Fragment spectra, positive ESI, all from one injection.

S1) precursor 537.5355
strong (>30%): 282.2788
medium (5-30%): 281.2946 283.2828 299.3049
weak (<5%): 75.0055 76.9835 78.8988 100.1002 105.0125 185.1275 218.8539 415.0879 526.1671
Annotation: [M+H]+ of C34H68N2O2; a weak lead is N-[2-(hexadecanoylamino)ethyl]hexadecanamide, CCCCCCCCCCCCCCCC(=O)NCCNC(=O)CCCCCCCCCCCCCCC or something close to it. Class: Fatty Acyls. RT 10.1 min.
Possible structures for C34H68N2O2 [M+H]+ (probability): N-[2-(hexadecanoylamino)ethyl]hexadecanamide, CCCCCCCCCCCCCCCC(=O)NCCNC(=O)CCCCCCCCCCCCCCC: 0.67 | none of these: 0.33
Peaks: m/z 281.2946 C18H37N2+ | m/z 282.2788 C18H36NO+ | m/z 299.3049 C18H39N2O+

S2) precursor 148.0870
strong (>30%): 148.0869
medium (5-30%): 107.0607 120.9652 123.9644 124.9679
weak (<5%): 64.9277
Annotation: Best ion formula, uncertain: C8H10N3+. RT 10.1 min.

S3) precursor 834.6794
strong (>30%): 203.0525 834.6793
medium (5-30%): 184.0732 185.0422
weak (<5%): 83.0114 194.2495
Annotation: A weak lead: HexCer 42:1;O2, C48H93NO8, [M+Na]+. RT 10.2 min.
Peaks: m/z 83.0114 C2H4NaO2+ | m/z 185.0422 C6H10NaO5+ | m/z 203.0525 C6H12NaO6+ | m/z 834.6793 C48H93NNaO8+ precursor

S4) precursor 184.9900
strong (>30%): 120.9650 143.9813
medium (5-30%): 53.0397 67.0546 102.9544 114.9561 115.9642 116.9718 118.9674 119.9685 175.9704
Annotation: Reads as inorganic or metal-containing ion. RT 10.2 min.

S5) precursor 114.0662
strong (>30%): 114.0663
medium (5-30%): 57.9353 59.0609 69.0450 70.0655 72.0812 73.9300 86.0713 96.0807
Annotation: Likely formula C4H7N3O ([M+H]+, ion C4H8N3O+). RT 10.3 min.

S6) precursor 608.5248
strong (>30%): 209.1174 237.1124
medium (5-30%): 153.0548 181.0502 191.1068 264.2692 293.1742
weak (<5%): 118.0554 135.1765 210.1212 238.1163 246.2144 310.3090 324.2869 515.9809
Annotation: Best ion formula, uncertain: C37H70NO5+. RT 10.3 min.
Peaks: m/z 153.0548 C8H9O3+ | m/z 181.0502 C9H9O4+ | m/z 191.1068 C12H15O2+ | m/z 209.1174 C12H17O3+ | m/z 237.1124 C13H17O4+ | m/z 264.2692 C18H34N+ | m/z 293.1742 C17H25O4+

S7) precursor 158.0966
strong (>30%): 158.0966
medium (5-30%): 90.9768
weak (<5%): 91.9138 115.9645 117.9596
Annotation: Reads as inorganic or metal-containing ion. A better scan would help confirm this. RT 10.3 min.

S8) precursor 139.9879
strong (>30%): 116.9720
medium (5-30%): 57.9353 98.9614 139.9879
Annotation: Reads as inorganic or metal-containing ion. A better scan would help confirm this. RT 10.4 min.

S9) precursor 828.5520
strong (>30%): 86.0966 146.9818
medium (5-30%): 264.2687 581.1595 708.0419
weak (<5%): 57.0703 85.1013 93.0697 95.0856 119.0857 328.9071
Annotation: Best ion formula, uncertain: C46H80NNaO8P+. RT 10.4 min.
Peaks: m/z 57.0703 C4H9+ | m/z 85.1013 C6H13+ | m/z 86.0966 C5H12N+ | m/z 93.0697 C7H9+ | m/z 119.0857 C9H11+ | m/z 146.9818 C2H5NaO4P+ | m/z 264.2687 C18H34N+

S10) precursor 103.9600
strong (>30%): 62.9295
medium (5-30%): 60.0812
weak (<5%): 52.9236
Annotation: Reads as inorganic or metal-containing ion. A better scan would help confirm this. RT 10.4 min.

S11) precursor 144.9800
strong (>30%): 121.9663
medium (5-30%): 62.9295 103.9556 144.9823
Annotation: Reads as inorganic or metal-containing ion. A better scan would help confirm this. RT 10.5 min.

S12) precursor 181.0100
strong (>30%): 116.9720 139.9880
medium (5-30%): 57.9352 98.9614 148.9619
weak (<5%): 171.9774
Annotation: Reads as inorganic or metal-containing ion. RT 10.5 min.

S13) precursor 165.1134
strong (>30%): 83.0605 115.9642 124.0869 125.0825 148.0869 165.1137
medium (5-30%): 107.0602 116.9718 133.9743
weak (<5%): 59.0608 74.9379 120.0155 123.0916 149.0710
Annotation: Best ion formula, uncertain: C8H13N4+. RT 10.5 min.
Peaks: m/z 83.0605 C4H7N2+ (loss of C4H6N2) | m/z 107.0602 C6H7N2+ (loss of C2H6N2) | m/z 123.0916 C7H11N2+ (loss of CH2N2) | m/z 124.0869 C6H10N3+ (loss of C2H3N) | m/z 125.0825 C5H9N4+ (loss of C3H4) | m/z 148.0869 C8H10N3+ (loss of NH3) | m/z 165.1137 C8H13N4+ precursor

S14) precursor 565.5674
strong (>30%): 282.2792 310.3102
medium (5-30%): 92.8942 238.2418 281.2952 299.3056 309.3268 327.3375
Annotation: Likely N-[2-(hexadecanoylamino)ethyl]octadecanamide, CCCCCCCCCCCCCCCCCC(=O)NCCNC(=O)CCCCCCCCCCCCCCC or a close isomer (C36H72N2O2, [M+H]+). Class: Fatty Acyls. RT 10.6 min.
Possible structures for C36H72N2O2 [M+H]+ (probability): N-[2-(hexadecanoylamino)ethyl]octadecanamide, CCCCCCCCCCCCCCCCCC(=O)NCCNC(=O)CCCCCCCCCCCCCCC: 0.73 | none of these: 0.27
Peaks: m/z 281.2952 C18H37N2+ | m/z 282.2792 C18H36NO+ | m/z 299.3056 C18H39N2O+ | m/z 309.3268 C20H41N2+ | m/z 310.3102 C20H40NO+ | m/z 327.3375 C20H43N2O+

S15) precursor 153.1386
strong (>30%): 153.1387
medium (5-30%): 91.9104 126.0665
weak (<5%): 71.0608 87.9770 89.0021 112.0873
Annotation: Best ion formula, uncertain: C9H17N2+. A better scan would help confirm this. RT 10.6 min.

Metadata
Mass spectrometer: Q Exactive
Run type: blank
Project: ABX 3D Mouse Plates 22-28
MassIVE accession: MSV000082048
